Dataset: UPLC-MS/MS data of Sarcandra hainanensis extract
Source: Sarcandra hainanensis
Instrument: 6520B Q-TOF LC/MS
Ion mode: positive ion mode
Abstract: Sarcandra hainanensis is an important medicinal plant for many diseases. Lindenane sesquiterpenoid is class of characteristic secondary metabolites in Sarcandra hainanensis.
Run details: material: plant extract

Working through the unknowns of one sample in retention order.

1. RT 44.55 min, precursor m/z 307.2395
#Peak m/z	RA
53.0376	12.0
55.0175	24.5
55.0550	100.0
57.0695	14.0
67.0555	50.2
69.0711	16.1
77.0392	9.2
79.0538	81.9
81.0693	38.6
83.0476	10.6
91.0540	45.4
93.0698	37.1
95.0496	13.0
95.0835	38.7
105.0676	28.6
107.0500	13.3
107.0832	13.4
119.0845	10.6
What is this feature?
Small ions: 91.0540 C7H7+, 79.0538 C6H7+, 55.0550 C4H7+. Often a marker: 91.0540 (benzyl or tropylium); isomers are possible. Formula: undetermined. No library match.

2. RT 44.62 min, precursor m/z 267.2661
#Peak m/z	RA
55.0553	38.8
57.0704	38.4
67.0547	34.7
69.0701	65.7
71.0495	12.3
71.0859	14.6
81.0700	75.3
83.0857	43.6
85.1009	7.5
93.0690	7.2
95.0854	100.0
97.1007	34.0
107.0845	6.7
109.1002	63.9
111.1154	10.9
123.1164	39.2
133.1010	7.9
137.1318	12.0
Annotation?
A weak lead: FOH 18:2, C18H34O, [M+H]+.

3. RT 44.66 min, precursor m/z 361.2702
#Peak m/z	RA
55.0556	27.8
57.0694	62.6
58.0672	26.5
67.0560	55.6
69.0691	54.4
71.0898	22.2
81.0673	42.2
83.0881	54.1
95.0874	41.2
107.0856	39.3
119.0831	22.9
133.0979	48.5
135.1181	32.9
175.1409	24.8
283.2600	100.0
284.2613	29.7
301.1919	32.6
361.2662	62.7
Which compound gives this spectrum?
Composition C21H38NaO3+; not identified further. This ion alone may not settle the call.

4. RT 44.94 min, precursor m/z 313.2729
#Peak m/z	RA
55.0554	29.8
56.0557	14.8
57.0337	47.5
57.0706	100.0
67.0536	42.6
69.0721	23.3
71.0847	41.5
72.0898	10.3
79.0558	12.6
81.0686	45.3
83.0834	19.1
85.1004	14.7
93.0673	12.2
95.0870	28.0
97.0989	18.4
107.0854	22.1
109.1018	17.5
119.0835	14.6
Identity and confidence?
Likely formula C19H36O3 ([M+H]+, ion C19H37O3+). Likely class: Fatty Acyls.
Possible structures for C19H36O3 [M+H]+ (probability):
  Methyl 10-oxooctadecanoate, CCCCCCCCC(=O)CCCCCCCCC(=O)OC, p=0.12
  not listed, p=0.88

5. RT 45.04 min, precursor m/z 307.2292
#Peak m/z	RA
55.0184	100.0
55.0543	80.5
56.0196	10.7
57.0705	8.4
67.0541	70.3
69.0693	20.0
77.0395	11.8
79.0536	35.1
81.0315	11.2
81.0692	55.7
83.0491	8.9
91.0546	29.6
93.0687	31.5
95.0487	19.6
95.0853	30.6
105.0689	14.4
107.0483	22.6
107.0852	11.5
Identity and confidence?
Small ions: 67.0541 C5H7+, 55.0543 C4H7+, 55.0184 C3H3O+. Candidate ion formulas, none certain: C16H35O3S+ 0.64. Top candidate: [M+H]+ of C16H34O3S. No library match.

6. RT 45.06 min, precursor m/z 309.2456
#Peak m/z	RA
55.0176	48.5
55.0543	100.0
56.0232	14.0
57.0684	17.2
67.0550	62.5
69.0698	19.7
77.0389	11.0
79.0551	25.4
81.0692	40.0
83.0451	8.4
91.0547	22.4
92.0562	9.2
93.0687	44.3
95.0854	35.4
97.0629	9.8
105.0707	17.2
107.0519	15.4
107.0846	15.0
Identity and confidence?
Small ions: 67.0550 C5H7+, 55.0543 C4H7+, 55.0176 C3H3O+. Formula: undetermined. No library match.

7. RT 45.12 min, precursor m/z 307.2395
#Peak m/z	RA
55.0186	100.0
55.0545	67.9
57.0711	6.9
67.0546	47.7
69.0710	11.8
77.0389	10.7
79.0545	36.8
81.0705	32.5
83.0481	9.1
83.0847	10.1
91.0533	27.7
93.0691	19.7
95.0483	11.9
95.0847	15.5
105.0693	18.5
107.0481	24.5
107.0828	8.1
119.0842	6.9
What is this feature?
Small ions: 67.0546 C5H7+, 55.0545 C4H7+, 55.0186 C3H3O+. Formula: undetermined. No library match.

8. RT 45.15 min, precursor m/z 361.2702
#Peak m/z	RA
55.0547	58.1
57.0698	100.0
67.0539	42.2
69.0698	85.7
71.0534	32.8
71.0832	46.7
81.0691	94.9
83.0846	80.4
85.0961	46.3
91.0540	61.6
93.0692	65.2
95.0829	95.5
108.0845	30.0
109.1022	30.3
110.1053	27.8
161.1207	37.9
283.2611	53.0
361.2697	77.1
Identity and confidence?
Tentative composition C21H38NaO3+. This ion alone may not settle the call.

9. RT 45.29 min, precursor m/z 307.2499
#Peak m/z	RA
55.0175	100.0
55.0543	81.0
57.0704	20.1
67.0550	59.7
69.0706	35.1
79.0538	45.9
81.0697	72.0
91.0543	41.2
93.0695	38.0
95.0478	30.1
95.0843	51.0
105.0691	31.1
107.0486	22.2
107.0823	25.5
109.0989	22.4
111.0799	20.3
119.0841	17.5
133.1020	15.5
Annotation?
Small ions: 81.0697 C6H9+, 55.0543 C4H7+, 55.0175 C3H3O+. Formula: undetermined. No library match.

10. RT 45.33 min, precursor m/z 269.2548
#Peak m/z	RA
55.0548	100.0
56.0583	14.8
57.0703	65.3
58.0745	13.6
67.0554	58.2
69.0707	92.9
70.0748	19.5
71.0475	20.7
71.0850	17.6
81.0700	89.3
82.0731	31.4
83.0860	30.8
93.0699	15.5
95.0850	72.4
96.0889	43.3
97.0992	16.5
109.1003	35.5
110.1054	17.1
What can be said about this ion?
Small ions: 69.0707 C5H9+, 57.0703 C4H9+, 55.0548 C4H7+. Candidate ion formulas, none certain: C16H33N2O+ 0.19. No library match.

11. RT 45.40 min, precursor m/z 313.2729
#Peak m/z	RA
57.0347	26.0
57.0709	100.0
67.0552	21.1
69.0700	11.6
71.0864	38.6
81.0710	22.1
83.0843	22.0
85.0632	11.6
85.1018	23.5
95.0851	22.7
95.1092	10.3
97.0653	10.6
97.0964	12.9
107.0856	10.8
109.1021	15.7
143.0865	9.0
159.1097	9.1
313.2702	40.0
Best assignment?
Likely the lipid MG 16:0 (C19H38O4, [M+H-H2O]+).

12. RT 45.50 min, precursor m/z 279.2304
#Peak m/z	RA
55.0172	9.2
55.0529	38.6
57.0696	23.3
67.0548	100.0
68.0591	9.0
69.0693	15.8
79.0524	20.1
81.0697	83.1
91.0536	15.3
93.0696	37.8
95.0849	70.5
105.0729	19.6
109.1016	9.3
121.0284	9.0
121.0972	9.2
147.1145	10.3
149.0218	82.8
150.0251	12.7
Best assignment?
A weak lead: FA 18:2;O, C18H32O3, [M+H-H2O]+.

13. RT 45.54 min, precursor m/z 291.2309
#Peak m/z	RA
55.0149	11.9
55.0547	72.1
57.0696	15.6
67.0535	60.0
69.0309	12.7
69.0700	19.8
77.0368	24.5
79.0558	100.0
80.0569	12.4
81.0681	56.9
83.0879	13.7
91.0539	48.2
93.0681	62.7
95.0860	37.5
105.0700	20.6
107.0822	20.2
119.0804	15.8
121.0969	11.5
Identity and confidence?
Likely formula C19H30O2 ([M+H]+, ion C19H31O2+).

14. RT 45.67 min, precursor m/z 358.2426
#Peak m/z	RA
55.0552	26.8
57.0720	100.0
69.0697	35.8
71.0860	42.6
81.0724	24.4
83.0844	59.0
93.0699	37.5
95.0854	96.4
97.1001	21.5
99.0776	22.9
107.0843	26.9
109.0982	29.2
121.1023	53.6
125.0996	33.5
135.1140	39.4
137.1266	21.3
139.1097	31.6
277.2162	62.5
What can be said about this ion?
Small ions: 95.0854 C7H11+, 83.0844 C6H11+, 71.0860 C5H11+. Formula: undetermined. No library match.

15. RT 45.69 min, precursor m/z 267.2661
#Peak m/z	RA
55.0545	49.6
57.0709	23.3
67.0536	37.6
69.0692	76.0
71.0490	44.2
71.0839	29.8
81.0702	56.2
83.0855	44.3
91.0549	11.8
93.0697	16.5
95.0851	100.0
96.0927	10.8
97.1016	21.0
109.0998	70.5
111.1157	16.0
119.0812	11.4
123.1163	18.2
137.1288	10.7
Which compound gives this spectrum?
A weak lead: FOH 18:2, C18H34O, [M+H]+.

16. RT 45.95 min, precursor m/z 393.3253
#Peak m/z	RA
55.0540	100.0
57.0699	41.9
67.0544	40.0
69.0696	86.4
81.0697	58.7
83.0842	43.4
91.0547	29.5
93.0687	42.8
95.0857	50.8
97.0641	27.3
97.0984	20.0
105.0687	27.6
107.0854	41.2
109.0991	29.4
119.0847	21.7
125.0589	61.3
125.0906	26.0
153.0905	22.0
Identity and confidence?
Small ions: 81.0697 C6H9+, 69.0696 C5H9+, 55.0540 C4H7+. Formula: undetermined. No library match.

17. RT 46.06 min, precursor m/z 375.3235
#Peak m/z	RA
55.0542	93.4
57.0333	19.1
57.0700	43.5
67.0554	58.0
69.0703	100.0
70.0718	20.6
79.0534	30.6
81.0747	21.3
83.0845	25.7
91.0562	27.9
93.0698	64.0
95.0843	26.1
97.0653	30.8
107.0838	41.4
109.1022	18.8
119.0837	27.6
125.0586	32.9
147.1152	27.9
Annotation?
Tentative composition C25H43O2+.

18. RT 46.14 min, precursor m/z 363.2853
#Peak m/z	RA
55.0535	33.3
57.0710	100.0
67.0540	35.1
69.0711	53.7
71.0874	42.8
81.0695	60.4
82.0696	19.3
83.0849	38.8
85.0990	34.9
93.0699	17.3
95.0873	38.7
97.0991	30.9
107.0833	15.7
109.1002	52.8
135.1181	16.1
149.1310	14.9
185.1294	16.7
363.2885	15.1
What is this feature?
Small ions: 83.0849 C6H11+, 81.0695 C6H9+, 57.0710 C4H9+. Formula: undetermined. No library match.

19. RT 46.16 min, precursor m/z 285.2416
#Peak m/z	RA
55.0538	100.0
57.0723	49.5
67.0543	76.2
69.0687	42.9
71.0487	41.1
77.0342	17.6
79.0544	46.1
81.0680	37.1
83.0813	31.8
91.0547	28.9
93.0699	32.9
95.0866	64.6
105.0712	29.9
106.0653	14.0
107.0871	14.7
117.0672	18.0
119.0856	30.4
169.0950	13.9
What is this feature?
Tentative composition C17H33O3+.

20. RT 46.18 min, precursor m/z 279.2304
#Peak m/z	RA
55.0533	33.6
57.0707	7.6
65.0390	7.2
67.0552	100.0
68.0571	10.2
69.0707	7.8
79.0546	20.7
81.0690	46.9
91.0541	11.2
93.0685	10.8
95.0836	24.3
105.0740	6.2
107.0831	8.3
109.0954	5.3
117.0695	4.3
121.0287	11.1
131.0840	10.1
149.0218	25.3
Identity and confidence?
Likely formula C18H30O2 ([M+H]+, ion C18H31O2+). Likely class: Fatty Acyls.

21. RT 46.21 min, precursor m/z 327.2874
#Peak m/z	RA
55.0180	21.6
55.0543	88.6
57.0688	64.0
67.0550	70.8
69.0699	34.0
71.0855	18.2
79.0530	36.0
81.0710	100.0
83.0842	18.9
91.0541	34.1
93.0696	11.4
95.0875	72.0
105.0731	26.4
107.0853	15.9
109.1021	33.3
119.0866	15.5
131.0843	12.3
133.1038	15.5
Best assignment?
Tentative composition C20H39O3+.

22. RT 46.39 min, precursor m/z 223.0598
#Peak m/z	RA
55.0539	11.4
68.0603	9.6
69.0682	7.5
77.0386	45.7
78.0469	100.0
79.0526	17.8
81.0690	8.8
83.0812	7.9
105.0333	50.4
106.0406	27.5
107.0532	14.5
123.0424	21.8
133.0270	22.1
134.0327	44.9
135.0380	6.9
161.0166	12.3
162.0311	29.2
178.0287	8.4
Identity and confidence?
[M+H]+ of C11H10O5; probably Isofraxidin, COc1cc2ccc(=O)oc2c(OC)c1O or a near isomer. Likely class: Coumarins and derivatives.
Possible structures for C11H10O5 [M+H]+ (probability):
  Isofraxidin, COc1cc2ccc(=O)oc2c(OC)c1O, p=0.08
  Fraxidin, COc1cc2ccc(=O)oc2c(O)c1OC, p=0.08
  not listed, p=0.84

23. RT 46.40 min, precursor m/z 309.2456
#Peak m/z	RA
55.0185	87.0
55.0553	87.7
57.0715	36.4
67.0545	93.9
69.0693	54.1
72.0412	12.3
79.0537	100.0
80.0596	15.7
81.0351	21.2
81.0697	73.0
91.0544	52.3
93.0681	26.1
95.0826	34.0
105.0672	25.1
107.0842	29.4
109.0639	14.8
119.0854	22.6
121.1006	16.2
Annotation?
Small ions: 67.0545 C5H7+, 55.0553 C4H7+, 55.0185 C3H3O+. Formula: undetermined. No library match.

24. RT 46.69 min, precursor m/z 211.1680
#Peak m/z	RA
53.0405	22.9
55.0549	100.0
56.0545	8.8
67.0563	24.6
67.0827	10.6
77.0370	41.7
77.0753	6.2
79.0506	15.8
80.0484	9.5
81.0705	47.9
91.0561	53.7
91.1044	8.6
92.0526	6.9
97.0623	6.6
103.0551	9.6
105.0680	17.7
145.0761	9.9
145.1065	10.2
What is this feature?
Tentative composition C13H23O2+.

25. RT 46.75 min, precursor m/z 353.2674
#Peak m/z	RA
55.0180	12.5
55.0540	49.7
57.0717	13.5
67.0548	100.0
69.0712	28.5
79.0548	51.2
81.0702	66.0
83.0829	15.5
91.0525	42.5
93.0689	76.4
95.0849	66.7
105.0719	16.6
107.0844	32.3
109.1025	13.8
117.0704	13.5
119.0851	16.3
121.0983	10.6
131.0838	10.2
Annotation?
Likely the lipid MG 18:3 (C21H36O4, [M+H]+).
